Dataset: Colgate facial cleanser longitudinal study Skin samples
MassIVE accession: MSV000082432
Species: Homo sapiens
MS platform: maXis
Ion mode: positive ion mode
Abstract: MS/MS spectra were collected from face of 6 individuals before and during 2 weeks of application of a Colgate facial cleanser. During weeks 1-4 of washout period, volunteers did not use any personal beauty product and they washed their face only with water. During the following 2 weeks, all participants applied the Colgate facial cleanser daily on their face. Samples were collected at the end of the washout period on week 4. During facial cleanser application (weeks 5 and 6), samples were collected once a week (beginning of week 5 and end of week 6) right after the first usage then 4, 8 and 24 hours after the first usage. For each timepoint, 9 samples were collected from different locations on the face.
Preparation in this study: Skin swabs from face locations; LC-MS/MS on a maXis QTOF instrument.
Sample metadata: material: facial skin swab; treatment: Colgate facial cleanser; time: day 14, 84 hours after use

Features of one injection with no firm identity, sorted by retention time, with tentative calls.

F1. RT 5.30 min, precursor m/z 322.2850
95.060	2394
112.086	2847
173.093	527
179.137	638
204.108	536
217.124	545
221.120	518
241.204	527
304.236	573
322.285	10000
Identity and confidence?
Tentatively histamine-C14:0, CCCCCCCCCCCCCC(=O)NCCc1ncc[nH]1 or a related isomer (C19H35N3O, [M+H]+).

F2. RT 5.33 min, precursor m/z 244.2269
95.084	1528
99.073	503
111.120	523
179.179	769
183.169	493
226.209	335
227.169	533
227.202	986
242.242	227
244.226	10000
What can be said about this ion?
Composition C14H30NO2+; not identified further.

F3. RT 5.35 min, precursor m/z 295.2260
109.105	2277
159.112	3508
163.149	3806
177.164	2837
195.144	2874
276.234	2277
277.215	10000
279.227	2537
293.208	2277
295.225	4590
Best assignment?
Composition C18H31O3+; not identified further.

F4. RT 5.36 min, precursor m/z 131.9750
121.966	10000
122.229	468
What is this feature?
Reads as iron adduct ion (FeC2H6NO2+). A better scan would help confirm this. Estimated probability 0.76.

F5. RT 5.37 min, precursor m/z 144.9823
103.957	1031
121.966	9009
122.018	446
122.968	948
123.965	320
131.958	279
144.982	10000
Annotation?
Likely inorganic or metal-containing ion. Estimated probability 0.80.

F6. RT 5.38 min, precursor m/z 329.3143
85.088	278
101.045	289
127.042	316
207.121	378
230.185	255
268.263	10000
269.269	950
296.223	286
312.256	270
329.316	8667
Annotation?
Ion C19H41N2O2+, likely [M+H]+ of C19H40N2O2; structure open. A better scan would help confirm this. Estimated probability 0.89.
Assigned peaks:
268.263 = C17H34NO+
329.316 = C19H41N2O2+ precursor
Possible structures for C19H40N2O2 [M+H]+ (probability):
0.42 N,N-dimethyl-3-(tetradecanoylamino)propan-1-amine oxide, CCCCCCCCCCCCCC(=O)NCCC[N+](C)(C)[O-]
0.58 other

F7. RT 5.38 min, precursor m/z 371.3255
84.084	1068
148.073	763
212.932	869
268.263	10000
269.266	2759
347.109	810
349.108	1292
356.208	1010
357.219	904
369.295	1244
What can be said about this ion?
Tentative composition C21H43N2O3+. Estimated probability 0.83.
Assigned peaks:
268.263 = C17H34NO+

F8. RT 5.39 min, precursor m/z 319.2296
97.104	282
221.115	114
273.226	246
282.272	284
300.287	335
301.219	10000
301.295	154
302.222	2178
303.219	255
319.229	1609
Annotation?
Candidate ion formulas, none certain: C17H35O3S+ (46% of fragment height). Neutral losses: H2O to 301.219.

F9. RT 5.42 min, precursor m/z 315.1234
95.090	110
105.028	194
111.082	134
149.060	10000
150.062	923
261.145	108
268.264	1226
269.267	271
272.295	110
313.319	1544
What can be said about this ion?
Ion C18H19O5+, likely [M+H]+ of C18H18O5; structure open. A better scan would help confirm this. Estimated probability 0.80.
Assigned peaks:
149.060 = C9H9O2+
Possible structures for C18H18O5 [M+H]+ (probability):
0.22 Diethylene glycol dibenzoate, O=C(OCCOCCOC(=O)c1ccccc1)c1ccccc1
0.78 other

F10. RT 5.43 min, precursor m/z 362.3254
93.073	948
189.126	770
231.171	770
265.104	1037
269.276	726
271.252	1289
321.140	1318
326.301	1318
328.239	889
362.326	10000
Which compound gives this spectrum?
Tentative composition C20H44NO4+.

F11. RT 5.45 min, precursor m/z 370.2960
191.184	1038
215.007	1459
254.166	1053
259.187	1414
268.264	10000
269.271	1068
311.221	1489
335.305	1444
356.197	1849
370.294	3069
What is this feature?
Tentative composition C21H40NO4+. Estimated probability 0.58.
Assigned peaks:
268.264 = C17H34NO+
311.221 = C18H31O4+
370.294 = C21H40NO4+ precursor

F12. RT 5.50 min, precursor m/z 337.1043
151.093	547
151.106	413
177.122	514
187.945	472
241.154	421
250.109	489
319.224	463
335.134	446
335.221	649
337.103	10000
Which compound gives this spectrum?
Tentative composition C18H18NaO5+. This ion alone may not settle the call.

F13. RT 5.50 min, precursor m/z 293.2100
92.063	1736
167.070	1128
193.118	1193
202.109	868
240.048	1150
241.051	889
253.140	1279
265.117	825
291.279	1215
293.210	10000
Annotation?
Tentative composition C18H29O3+. A better scan would help confirm this.

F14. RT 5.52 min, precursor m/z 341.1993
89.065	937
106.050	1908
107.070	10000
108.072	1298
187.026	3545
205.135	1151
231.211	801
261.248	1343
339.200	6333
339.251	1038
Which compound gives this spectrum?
Tentatively 2-(2-undecoxyethoxy)ethyl hydrogen sulfate, CCCCCCCCCCCOCCOCCOS(=O)(=O)O or a related isomer (C15H32O6S, [M+H]+). A better scan would help confirm this. Estimated probability 0.54.
Assigned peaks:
107.070 = C4H11O3+
187.026 = C4H11O6S+
Possible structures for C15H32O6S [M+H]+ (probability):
0.54 2-(2-undecoxyethoxy)ethyl hydrogen sulfate, CCCCCCCCCCCOCCOCCOS(=O)(=O)O
0.46 other

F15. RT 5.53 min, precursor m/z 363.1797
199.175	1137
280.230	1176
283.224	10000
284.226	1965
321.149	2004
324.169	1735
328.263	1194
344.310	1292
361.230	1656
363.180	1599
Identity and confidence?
Tentative composition C15H32NaO6S+. A better scan would help confirm this. Some main peaks are unassigned, so the spectrum may be mixed.

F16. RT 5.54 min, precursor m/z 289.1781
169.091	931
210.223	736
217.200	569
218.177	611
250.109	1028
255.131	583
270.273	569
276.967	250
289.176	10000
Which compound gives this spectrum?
Composition C16H26NaO3+; not identified further. This ion alone may not settle the call.

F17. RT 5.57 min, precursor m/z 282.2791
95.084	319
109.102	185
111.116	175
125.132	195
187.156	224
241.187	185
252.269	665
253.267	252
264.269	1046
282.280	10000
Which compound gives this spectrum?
Composition C18H36NO+; not identified further. Estimated probability 1.00.
Assigned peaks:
95.084 = C7H11+
111.116 = C8H15+
125.132 = C9H17+
252.269 = C17H34N+
264.269 = C18H34N+
282.280 = C18H36NO+ precursor

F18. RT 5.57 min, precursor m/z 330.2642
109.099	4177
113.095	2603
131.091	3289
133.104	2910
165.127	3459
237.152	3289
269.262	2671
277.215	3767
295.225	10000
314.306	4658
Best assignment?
Tentative composition C18H36NO4+.

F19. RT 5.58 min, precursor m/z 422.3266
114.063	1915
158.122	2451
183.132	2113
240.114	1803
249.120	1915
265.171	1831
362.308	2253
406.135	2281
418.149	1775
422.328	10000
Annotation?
Tentative composition C25H44NO4+. A better scan would help confirm this. Some main peaks are unassigned, so the spectrum may be mixed.

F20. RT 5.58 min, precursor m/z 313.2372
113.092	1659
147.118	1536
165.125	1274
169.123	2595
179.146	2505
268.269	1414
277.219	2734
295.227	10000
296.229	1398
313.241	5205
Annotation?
Candidate ion formulas, none certain: C18H33O4+ (27% of fragment height). The first would be C18H32O4 as [M+H]+. Under C18H33O4+: fragment formulas: 295.227 C18H31O3+, 169.123 C10H17O2+. Neutral losses: H2O to 295.227.

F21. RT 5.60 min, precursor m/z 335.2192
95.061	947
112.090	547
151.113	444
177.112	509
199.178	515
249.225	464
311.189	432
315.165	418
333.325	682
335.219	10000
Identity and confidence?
Tentative composition C20H31O4+. A better scan would help confirm this.

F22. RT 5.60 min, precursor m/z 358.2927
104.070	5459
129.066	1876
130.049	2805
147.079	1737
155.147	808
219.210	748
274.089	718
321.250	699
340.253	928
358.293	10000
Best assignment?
Tentative composition C20H40NO4+. A better scan would help confirm this. Estimated probability 0.88.
Assigned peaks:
104.070 = C4H10NO2+
130.049 = C5H8NO3+
147.079 = C10H11O+
358.293 = C20H40NO4+ precursor

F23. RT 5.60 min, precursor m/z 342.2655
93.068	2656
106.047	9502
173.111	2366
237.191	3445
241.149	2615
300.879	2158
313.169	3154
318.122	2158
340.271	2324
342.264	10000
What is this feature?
Composition C19H36NO4+; not identified further. A better scan would help confirm this. Some main peaks are unassigned, so the spectrum may be mixed.

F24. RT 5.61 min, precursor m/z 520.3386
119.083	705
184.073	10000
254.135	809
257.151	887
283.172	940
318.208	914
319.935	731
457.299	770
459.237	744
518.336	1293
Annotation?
Tentatively the lipid LPC 18:2 (C26H50NO7P, [M+H]+). Estimated probability 0.58.
Assigned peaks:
184.073 = C5H15NO4P+

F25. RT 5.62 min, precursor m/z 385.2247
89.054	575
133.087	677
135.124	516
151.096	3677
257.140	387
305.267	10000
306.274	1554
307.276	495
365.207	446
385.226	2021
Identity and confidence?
Tentatively 2-[2-(2-undecoxyethoxy)ethoxy]ethyl hydrogen sulfate, CCCCCCCCCCCOCCOCCOCCOS(=O)(=O)O or a related isomer (C17H36O7S, [M+H]+). Likely class: Organic sulfuric acids and derivatives. A better scan would help confirm this. Estimated probability 0.61.
Assigned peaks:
151.096 = C6H15O4+
305.267 = C17H37O4+
385.226 = C17H37O7S+ precursor
Possible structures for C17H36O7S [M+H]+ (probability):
0.61 2-[2-(2-undecoxyethoxy)ethoxy]ethyl hydrogen sulfate, CCCCCCCCCCCOCCOCCOCCOS(=O)(=O)O
0.39 other

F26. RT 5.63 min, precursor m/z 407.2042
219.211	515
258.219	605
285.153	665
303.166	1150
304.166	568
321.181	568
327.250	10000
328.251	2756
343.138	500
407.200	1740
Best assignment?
Ion C17H36NaO7S+, likely [M+Na]+ of C17H36O7S; structure open. A better scan would help confirm this. Estimated probability 0.84.
Assigned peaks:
219.211 = C16H27+
285.153 = C15H25O3S+
327.250 = C17H36NaO4+
Possible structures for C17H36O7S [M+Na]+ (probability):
0.38 2-[2-(2-undecoxyethoxy)ethoxy]ethyl hydrogen sulfate, CCCCCCCCCCCOCCOCCOCCOS(=O)(=O)O
0.62 other

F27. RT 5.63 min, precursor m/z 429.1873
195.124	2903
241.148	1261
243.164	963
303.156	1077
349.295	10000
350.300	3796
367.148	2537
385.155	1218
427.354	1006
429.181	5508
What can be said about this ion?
No annotation.

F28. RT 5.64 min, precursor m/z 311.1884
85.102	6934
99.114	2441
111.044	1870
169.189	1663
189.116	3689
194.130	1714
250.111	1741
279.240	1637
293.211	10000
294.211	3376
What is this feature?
Tentative composition C14H31O5S+. Some main peaks are unassigned, so the spectrum may be mixed.

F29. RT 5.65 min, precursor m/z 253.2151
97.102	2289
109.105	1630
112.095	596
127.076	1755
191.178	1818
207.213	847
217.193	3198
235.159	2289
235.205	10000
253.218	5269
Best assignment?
Tentatively the lipid FA 16:2 (C16H28O2, [M+H]+). Estimated probability 0.53.
Assigned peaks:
97.102 = C7H13+
127.076 = C7H11O2+
191.178 = C14H23+
235.205 = C16H27O+
253.218 = C16H29O2+ precursor

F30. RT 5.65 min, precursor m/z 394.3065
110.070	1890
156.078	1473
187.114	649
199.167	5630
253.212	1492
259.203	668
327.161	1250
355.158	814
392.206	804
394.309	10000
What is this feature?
Tentative composition C22H40N3O3+. Estimated probability 0.58.
Assigned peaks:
110.070 = C5H8N3+
394.309 = C22H40N3O3+ precursor
